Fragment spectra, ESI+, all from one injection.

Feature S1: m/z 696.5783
{643.532, 0.24}(C41H71O5+ loss of 2 H2O + NH3) {615.992, 0.04} {585.620, 0.04} {405.299, 0.15} {331.263, 1.00}(C22H35O2+) {313.274, 0.07}(C19H37O3+) {303.267, 0.27}(C21H35O+) {119.086, 0.07}(C9H11+) {95.086, 0.04}(C7H11+) {81.070, 0.06}(C6H9+)
-> Ion formula probably C41H78NO7+. Retention 6.4 min.

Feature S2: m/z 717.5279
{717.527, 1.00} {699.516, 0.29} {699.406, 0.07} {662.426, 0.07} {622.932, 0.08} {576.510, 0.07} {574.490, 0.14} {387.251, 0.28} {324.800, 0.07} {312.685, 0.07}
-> Ion formula probably C39H75NO8P+. What was isolated is the M+1 isotope of that ion. Retention 6.6 min.

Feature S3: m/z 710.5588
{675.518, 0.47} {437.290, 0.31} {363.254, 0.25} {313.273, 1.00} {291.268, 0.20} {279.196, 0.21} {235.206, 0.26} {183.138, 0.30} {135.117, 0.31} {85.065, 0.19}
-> Small ions: 135.117 C10H15+, 85.065 C5H9O+. Tentative formulas, best first: C41H76NO8+ 0.49. Retention 6.6 min.

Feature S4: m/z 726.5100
{597.488, 1.00} {149.133, 0.05}(C11H17+) {135.117, 0.04}(C10H15+) {121.101, 0.10}(C9H13+) {107.086, 0.13}(C8H11+) {95.086, 0.23}(C7H11+) {93.070, 0.22}(C7H9+) {91.054, 0.05}(C7H7+) {81.070, 0.23}(C6H9+) {79.054, 0.20}(C6H7+)
-> [M+NH4]+ of C40H69O8P; a weak lead is CCC=CCC=CCC=CCCCCCCCC(=O)OC(COC(=O)CCCCCCCC=CCC=CCCCCC)COP(=O)(O)OC or something close to it. Retention 6.9 min.
Structure candidates for C40H69O8P [M+NH4]+, most likely first: CCC=CCC=CCC=CCCCCCCCC(=O)OC(COC(=O)CCCCCCCC=CCC=CCCCCC)COP(=O)(O)OC (0.65); CCC=CCC=CCC=CCCCCCCCCCC(=O)OC(COC(=O)CCCCCCCC=CCC=CCCC)COP(=O)(O)OC (0.04); other (0.31)

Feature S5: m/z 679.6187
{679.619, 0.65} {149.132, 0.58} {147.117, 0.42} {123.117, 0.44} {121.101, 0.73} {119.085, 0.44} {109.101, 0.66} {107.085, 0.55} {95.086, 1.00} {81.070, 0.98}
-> Tentative formulas, best first: C50H79+ 0.62. Top candidate: [M+H]+ of C50H78. Under C50H79+: peaks explained: 149.132 C11H17+, 147.117 C11H15+, 123.117 C9H15+, 121.101 C9H13+, 119.085 C9H11+, 109.101 C8H13+, 107.085 C8H11+, 95.086 C7H11+, 81.070 C6H9+. Retention 7.0 min.

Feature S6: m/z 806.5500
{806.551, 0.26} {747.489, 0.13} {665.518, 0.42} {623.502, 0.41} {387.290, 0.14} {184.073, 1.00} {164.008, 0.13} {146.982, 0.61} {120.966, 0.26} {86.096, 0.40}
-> Small ions: 86.096 C5H12N+. Retention 7.7 min.

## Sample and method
Organism or sample type: Cucumis melo
Acquired on: Q Exactive
Material: leaf 4
Treatment: Pseudomonas 1606
Dataset: bacterized plants
Keywords: Bacterized plants
Accession: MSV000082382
